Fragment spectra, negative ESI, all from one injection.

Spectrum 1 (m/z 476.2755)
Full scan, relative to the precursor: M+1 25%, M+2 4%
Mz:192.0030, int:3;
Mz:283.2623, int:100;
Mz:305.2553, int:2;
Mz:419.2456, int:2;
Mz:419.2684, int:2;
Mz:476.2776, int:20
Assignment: Tentative formulas, best first: C25H38N3O6- 0.27; C22H42N3O6S- 0.08. Retention time: 0.8 min. Energy setting: 30.

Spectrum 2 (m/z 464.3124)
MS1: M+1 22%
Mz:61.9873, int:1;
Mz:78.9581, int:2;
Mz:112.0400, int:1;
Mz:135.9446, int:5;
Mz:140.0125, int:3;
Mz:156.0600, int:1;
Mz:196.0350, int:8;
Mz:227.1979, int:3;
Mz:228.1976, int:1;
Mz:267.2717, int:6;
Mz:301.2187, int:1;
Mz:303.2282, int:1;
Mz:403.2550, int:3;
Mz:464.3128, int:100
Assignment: Composition C23H47NO6P-; not identified further. Retention time: 0.7 min. Energy setting: 30.

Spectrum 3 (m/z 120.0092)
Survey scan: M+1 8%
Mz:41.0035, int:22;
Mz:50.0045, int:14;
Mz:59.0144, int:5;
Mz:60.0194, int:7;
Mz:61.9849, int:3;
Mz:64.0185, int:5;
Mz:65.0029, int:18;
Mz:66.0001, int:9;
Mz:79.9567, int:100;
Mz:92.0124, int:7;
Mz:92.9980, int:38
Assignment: Ion formula probably C6H2NO2-. Some main peaks are unassigned, so the spectrum may be mixed. Retention time: 0.7 min. Energy setting: 30.

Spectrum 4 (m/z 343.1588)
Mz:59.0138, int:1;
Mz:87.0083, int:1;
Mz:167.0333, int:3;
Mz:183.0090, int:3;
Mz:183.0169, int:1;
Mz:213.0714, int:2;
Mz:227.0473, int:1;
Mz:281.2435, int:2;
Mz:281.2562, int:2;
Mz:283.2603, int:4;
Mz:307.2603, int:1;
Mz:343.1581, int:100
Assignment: Low-mass fragments fit 87.0083 C3H3O3-, 59.0138 C2H3O2-. Retention time: 0.8 min. Energy setting: 30.

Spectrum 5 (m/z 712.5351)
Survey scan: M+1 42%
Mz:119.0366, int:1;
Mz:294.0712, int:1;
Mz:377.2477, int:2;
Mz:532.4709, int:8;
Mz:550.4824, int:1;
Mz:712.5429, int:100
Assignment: Probably HexCer 34:2;O3, C40H75NO9, as [M-H]-. Retention time: 0.7 min. Energy setting: 30.
Assigned peaks: 119.0366 = C4H7O4- | 377.2477 = C26H33O2- | 532.4709 = C34H62NO3- | 550.4824 = C34H64NO4- | 712.5429 = precursor

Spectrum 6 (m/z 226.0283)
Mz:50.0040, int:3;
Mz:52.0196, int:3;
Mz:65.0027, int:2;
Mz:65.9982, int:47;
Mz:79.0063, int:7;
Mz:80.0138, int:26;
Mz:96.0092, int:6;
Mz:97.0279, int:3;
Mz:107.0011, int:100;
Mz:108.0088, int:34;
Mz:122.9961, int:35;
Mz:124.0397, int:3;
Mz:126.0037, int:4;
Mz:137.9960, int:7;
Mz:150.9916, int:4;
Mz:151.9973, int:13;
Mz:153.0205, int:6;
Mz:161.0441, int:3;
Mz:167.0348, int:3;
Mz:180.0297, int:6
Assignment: Tentative formulas, best first: C8H8N3O3S- 0.77. The first would be C8H9N3O3S as [M-H]-. Under C8H8N3O3S-: main product ions: 96.0092 C4H2NO2-, 80.0138 C4H2NO-, 65.9982 C3NO-. The spectrum may be mixed. Retention time: 0.7 min. Energy setting: 30.

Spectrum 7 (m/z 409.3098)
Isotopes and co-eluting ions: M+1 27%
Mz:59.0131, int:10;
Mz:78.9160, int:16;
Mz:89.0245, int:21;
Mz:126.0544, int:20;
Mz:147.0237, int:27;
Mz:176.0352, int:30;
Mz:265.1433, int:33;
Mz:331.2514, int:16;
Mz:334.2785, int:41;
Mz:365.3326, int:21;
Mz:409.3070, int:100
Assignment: Composition C28H41O2-; not identified further. This scan alone may not settle the call. Some main peaks are unassigned, so the spectrum may be mixed. Retention time: 0.8 min. Energy setting: 30.

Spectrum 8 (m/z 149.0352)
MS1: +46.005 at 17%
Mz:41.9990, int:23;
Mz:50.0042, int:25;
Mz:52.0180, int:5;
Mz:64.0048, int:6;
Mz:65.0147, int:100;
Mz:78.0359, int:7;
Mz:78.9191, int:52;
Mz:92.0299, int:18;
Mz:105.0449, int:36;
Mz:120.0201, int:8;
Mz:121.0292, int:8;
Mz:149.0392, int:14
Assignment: Ion formula probably C7H5N2O2-. Another ion of the same compound would help confirm this. Retention time: 0.8 min. Energy setting: 30.
Assigned peaks: 41.9990 = CNO- | 50.0042 = C3N- | 52.0180 = C3H2N- | 65.0147 = C3HN2- | 78.0359 = C5H4N- | 105.0449 = C6H5N2-

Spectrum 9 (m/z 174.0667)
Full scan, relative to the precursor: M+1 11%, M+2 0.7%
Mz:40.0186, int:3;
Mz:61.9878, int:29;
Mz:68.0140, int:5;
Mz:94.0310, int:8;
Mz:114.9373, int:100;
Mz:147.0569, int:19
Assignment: Mass differences fit HCN to 147.0569. Low-mass fragments fit 68.0140 C3H2NO-. Retention time: 0.8 min. Energy setting: 30.

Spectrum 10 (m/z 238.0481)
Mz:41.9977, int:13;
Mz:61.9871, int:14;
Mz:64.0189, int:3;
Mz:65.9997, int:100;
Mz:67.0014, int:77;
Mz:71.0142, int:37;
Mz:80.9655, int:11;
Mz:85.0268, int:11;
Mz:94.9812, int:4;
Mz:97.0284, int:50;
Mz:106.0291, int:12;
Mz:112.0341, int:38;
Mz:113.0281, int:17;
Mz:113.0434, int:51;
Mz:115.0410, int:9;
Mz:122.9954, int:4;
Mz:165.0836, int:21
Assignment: Mass differences fit C2H8NO4P to 97.0284. Low-mass fragments fit 71.0142 C3H3O2-. The spectrum may be mixed. Retention time: 0.7 min. Energy setting: 30.

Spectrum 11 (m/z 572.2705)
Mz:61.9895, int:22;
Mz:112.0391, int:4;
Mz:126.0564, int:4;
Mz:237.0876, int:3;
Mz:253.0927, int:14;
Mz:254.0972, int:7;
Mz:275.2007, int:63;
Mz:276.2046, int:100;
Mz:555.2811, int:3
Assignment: Ion formula probably C25H48ClNO9P-. Another ion of the same compound would help confirm this. Some main peaks are unassigned, so the spectrum may be mixed. The spectrum may be mixed. Retention time: 0.7 min. Energy setting: 30.

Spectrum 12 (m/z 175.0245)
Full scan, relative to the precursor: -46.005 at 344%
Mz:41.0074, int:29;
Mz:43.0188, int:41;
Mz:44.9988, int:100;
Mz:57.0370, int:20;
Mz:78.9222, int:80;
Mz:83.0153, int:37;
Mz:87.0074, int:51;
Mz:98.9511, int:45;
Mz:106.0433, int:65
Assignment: Ion formula probably C6H7O6-. Some main peaks are unassigned, so the spectrum may be mixed. Retention time: 0.8 min. Energy setting: 30.

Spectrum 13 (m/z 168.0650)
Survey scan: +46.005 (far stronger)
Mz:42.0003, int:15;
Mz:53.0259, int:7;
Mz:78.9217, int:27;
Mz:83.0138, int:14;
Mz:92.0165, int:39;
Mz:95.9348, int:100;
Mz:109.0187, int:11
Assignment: Ion formula probably C8H10NO3-. Another ion of the same compound would help confirm this. Some main peaks are unassigned, so the spectrum may be mixed. Retention time: 0.8 min. Energy setting: 30.

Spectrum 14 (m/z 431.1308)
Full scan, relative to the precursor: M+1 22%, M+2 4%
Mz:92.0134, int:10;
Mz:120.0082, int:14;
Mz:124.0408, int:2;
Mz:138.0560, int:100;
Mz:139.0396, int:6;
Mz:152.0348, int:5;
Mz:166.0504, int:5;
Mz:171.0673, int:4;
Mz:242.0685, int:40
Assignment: Tentative formulas, best first: C17H23N2O11- 0.24. Retention time: 0.8 min. Energy setting: 30.

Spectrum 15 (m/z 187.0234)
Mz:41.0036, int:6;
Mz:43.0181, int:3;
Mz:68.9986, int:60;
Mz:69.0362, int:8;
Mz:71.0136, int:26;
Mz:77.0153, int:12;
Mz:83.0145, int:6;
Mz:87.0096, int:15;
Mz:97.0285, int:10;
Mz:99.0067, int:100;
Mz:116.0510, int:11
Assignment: Composition C7H7O6-; not identified further. Some main peaks are unassigned, so the spectrum may be mixed. The spectrum may be mixed. Retention time: 0.8 min. Energy setting: 30.

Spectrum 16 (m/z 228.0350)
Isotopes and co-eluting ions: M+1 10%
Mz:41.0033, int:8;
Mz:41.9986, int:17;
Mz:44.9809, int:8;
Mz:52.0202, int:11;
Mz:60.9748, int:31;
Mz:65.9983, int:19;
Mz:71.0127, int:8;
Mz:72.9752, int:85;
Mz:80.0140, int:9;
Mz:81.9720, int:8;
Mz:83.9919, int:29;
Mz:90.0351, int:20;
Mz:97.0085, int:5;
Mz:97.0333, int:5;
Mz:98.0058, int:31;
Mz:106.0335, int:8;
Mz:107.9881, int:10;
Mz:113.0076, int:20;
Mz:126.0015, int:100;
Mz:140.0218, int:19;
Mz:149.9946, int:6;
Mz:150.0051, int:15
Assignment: Likely formula C9H11NO4S ([M-H]-, ion C9H10NO4S-). Retention time: 0.7 min. Energy setting: 30.
Assigned peaks: 41.0033 = C2HO- | 41.9986 = CNO- | 44.9809 = CHS- | 52.0202 = C3H2N- | 60.9748 = CHOS- | 65.9983 = C3NO- | 71.0127 = C3H3O2- | 72.9752 = C2HOS- | 80.0140 = C4H2NO- | 83.9919 = C3H2NS- | 90.0351 = C6H4N- | 98.0058 = C4H4NS- | 113.0076 = C5H5OS- | 126.0015 = C5H4NOS-

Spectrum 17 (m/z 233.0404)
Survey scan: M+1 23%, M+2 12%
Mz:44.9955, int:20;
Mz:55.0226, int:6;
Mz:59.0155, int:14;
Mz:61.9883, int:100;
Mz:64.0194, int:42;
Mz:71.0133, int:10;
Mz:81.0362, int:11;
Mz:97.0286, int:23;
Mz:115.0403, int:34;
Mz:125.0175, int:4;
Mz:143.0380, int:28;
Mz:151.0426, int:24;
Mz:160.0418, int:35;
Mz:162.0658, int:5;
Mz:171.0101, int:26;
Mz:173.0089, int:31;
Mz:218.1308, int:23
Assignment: Low-mass fragments fit 81.0362 C5H5O-, 71.0133 C3H3O2-, 59.0155 C2H3O2-. Retention time: 0.7 min. Energy setting: 30.

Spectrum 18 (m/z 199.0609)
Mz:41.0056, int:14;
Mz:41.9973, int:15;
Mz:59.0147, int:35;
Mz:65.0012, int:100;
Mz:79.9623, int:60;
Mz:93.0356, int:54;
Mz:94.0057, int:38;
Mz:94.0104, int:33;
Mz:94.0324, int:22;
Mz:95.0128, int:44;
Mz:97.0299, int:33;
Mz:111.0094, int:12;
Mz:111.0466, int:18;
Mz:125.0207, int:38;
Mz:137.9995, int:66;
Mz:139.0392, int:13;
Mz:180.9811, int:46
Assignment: Ion formula probably C9H11O5-. Some main peaks are unassigned, so the spectrum may be mixed. Retention time: 0.7 min. Energy setting: 30.

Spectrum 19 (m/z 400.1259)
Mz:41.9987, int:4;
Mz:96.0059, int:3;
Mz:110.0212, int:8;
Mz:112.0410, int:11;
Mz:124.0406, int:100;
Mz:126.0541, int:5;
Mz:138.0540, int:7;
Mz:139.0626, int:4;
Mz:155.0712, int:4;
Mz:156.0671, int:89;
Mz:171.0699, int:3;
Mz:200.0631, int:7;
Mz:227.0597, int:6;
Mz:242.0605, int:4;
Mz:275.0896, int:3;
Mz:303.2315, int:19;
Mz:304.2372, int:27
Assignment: Tentative formulas, best first: C17H22NO10- 0.57. The first would be C17H23NO10 as [M-H]-. Under C17H22NO10-: fragment formulas: 156.0671 C7H10NO3-, 155.0712 C8H11O3-, 126.0541 C6H8NO2-, 124.0406 C6H6NO2-, 112.0410 C5H6NO2-, 41.9987 CNO-. Retention time: 0.8 min. Energy setting: 30.

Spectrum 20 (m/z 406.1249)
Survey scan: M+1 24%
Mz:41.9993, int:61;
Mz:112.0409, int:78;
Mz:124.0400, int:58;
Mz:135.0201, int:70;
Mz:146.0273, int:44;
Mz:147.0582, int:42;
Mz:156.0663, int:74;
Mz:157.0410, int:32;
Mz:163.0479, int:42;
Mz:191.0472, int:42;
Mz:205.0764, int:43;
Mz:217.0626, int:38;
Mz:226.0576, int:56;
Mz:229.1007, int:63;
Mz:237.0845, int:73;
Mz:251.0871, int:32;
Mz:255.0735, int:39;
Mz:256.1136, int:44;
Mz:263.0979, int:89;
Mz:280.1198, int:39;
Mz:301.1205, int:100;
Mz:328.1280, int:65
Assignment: Tentative formulas, best first: C19H24N3O3S2- 0.51; C16H25NO9P- 0.21. The first would be C19H25N3O3S2 as [M-H]-. Under C19H24N3O3S2-: peaks explained: 280.1198 C15H22NS2-, 226.0576 C7H16NO3S2-, 205.0764 C14H9N2-, 157.0410 C9H5N2O-, 156.0663 C7H10NO3-, 147.0582 C5H11N2OS-, 146.0273 C5H8NO2S-, 124.0400 C6H6NO2-, 112.0409 C5H6NO2-, 41.9993 CNO-. Retention time: 0.8 min. Energy setting: 30.

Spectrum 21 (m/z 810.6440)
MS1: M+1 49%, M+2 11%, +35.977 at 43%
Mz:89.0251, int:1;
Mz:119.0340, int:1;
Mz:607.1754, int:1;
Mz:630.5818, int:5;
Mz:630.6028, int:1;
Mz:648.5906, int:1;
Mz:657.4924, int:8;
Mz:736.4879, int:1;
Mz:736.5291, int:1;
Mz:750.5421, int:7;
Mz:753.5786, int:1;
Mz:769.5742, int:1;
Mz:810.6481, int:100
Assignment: Mass differences fit C6H10O5 to 648.5906, C6H12O6 to 630.5818. Retention time: 0.7 min. Energy setting: 30.

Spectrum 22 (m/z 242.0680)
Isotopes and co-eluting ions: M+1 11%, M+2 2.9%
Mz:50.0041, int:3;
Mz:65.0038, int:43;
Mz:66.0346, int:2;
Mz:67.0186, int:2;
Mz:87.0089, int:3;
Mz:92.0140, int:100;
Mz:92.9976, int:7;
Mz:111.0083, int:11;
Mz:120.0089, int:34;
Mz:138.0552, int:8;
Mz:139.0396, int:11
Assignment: Likely formula C10H13NO6 ([M-H]-, ion C10H12NO6-). Retention time: 0.8 min. Energy setting: 30.
Assigned peaks: 65.0038 = C4HO- | 111.0083 = C5H3O3- | 138.0552 = C7H8NO2- | 139.0396 = C7H7O3-

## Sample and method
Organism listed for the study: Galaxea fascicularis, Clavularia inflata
MS platform: ABI Sciex 6600 TripleTOF
Preparation in this study: Frozen holobiont ground, extracted with methanol/acetonitrile/water (2:2:1), dried, reconstituted in acetonitrile/water; HILIC (BEH Amide) LC-MS/MS on TripleTOF 6600, IDA, positive and negative modes.
Material: whole coral holobiont
Treatment: control (27 °C)
Time: 72 h
Method: HILIC, negative mode
Title: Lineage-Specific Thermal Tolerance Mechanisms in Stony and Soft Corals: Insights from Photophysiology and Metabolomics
